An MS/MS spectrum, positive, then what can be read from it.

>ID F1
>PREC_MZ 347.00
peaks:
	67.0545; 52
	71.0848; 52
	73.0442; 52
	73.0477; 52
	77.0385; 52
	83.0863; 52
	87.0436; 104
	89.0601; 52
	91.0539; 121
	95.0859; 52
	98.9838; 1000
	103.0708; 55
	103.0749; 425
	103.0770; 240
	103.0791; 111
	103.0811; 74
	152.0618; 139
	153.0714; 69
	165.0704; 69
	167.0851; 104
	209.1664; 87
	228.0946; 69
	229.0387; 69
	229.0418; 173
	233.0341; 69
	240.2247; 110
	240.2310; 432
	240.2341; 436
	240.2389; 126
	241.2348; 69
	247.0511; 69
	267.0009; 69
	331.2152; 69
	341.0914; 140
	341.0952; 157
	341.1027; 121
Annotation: Low-mass fragments fit 95.0859 C7H11+, 91.0539 C7H7+, 89.0601 C4H9O2+, 77.0385 C6H5+, 67.0545 C5H7+. Eluted at 12.6 min.

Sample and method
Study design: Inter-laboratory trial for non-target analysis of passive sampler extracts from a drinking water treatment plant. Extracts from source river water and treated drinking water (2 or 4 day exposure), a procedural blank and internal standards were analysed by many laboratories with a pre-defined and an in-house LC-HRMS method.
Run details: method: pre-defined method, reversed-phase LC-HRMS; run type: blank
Keywords: Network
